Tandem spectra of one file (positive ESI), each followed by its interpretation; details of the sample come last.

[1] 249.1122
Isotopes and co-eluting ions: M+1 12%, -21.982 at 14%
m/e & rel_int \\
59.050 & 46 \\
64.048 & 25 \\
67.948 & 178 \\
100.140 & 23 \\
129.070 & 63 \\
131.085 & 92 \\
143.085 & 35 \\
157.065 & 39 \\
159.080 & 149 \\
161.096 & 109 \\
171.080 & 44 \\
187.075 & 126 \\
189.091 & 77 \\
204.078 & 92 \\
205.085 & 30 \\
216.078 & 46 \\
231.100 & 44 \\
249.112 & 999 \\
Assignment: Ion formula C14H17O4+; adduct and structure open. May be an in-source fragment. Confidence 1.00. tR 515 s. Collision energy 30.
Peak formulas, by exact mass: m/z 59.050 C3H7O+ loss of C11H10O3; m/z 129.070 C10H9+ loss of C4H8O4; m/z 131.085 C10H11+ loss of C4H6O4; m/z 143.085 C11H11+ loss of C3H6O4; m/z 157.065 C11H9O+ loss of C3H8O3; m/z 159.080 C11H11O+ loss of C3H6O3; m/z 161.096 C11H13O+ loss of C3H4O3; m/z 171.080 C12H11O+ loss of C2H6O3; m/z 187.075 C12H11O2+ loss of C2H6O2; m/z 189.091 C12H13O2+ loss of C2H4O2; m/z 204.078 C12H12O3+•; m/z 216.078 C13H12O3+•; m/z 249.112 precursor

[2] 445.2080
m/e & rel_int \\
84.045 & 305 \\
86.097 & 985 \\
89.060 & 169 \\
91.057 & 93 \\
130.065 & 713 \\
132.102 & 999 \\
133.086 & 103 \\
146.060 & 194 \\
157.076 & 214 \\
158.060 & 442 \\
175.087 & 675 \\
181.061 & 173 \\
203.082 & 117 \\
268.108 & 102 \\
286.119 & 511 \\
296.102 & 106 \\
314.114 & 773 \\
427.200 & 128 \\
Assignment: C22H29N4O6+; most likely C22H28N4O6 as [M+H]+. No structure assigned. Likely class: Carboxylic acids and derivatives. Confidence 0.82. tR 517 s. Collision energy 30.
Peak formulas, by exact mass: m/z 84.045 C4H6NO+; m/z 86.097 C5H12N+; m/z 130.065 C9H8N+; m/z 132.102 C6H14NO2+; m/z 146.060 C9H8NO+; m/z 157.076 C10H9N2+; m/z 158.060 C10H8NO+; m/z 175.087 C10H11N2O+; m/z 181.061 C8H9N2O3+; m/z 203.082 C11H11N2O2+; m/z 268.108 C15H14N3O2+ loss of C7H15NO4; m/z 286.119 C15H16N3O3+ loss of C7H13NO3; m/z 296.102 C16H14N3O3+ loss of C6H15NO3; m/z 314.114 C16H16N3O4+ loss of C6H13NO2

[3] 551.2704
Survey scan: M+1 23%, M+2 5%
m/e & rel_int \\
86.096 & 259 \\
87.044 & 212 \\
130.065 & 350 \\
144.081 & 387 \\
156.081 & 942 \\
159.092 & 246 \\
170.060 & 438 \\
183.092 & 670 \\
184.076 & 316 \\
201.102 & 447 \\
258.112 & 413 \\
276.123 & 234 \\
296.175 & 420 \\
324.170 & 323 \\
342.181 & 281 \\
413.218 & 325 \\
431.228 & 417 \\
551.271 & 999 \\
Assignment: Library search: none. Ranked ion formulas (unconfirmed): C26H39N4O9+, score 0.42. Low-mass fragments fit 159.092 C10H11N2+, 156.081 C11H10N+, 144.081 C10H10N+, 130.065 C9H8N+, 87.044 C4H7O2+, 86.096 C5H12N+. tR 526 s. Collision energy 30.

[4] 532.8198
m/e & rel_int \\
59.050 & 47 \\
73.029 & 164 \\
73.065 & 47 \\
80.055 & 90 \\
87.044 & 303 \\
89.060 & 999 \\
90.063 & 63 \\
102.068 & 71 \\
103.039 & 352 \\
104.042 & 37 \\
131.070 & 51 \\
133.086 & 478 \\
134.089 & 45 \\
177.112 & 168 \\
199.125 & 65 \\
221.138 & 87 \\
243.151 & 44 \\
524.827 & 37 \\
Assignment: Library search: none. Formula: undetermined. Low-mass fragments fit 131.070 C6H11O3+, 103.039 C4H7O3+, 89.060 C4H9O2+, 87.044 C4H7O2+, 73.029 C3H5O2+. The spectrum may be mixed. tR 531 s. Collision energy 30.

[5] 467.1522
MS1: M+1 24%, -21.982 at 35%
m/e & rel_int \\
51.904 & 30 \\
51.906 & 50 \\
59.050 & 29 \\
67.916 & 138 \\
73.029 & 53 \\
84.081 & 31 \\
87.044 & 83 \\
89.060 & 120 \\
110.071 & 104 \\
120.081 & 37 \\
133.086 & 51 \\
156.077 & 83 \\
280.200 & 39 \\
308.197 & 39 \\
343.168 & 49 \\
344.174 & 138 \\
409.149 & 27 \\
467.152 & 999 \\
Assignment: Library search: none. Formula: undetermined. Low-mass fragments fit 156.077 C6H10N3O2+, 120.081 C8H10N+, 110.071 C5H8N3+, 89.060 C4H9O2+, 87.044 C4H7O2+, 84.081 C5H10N+, 73.029 C3H5O2+, 59.050 C3H7O+. tR 531 s. Collision energy 30.

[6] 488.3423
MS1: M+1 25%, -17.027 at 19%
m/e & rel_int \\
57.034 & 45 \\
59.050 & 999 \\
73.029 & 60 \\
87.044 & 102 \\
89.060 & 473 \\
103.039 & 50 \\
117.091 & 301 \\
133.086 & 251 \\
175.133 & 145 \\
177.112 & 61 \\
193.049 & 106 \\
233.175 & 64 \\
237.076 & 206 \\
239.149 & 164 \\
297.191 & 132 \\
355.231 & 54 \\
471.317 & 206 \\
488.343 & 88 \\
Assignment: Best ion formula, uncertain: C22H50NO10+. This spectrum alone may not be enough to confirm it. Confidence 0.68. tR 538 s. Collision energy 30.
Peak formulas, by exact mass: m/z 57.034 C3H5O+; m/z 59.050 C3H7O+; m/z 73.029 C3H5O2+; m/z 87.044 C4H7O2+; m/z 89.060 C4H9O2+; m/z 103.039 C4H7O3+; m/z 117.091 C6H13O2+; m/z 175.133 C9H19O3+; m/z 177.112 C8H17O4+; m/z 193.049 C10H9O4+; m/z 233.175 C12H25O4+; m/z 239.149 C10H23O6+; m/z 297.191 C13H29O7+ loss of C9H21NO3; m/z 355.231 C16H35O8+ loss of C6H15NO2; m/z 471.317 C22H47O10+ loss of NH3; m/z 488.343 precursor
Chance of each structure for C22H46O10 [M+NH4]+: CC(C)(C)OCCOCCOCCOCCOCCOCCOCCOCCOCCO (0.22); CCCCOCCOCCOCCOCCOCCOCCOCCOCCOCCO (0.08); CCC(C)OCCOCCOCCOCCOCCOCCOCCOCCOCCO (0.04); other (0.66)

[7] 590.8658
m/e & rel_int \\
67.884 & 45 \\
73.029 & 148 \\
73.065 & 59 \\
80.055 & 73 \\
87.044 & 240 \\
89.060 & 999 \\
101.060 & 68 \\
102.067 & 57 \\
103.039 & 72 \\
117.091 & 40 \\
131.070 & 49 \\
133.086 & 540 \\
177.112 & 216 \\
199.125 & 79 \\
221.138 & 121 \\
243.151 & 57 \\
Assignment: Likely multiply charged ion. Another ion of the same compound would help confirm this. Confidence 0.90. The spectrum may be mixed. tR 540 s. Collision energy 30.

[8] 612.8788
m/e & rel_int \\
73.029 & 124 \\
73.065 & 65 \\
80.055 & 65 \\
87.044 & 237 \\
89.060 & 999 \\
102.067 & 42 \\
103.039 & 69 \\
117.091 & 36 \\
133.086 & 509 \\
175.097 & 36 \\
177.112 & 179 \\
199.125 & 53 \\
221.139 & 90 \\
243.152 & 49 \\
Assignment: Likely multiply charged ion. Another ion of the same compound would help confirm this. Confidence 0.90. The spectrum may be mixed. tR 546 s. Collision energy 30.

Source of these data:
Mass spectrometer: Thermo Scientific Q Exactive Plus
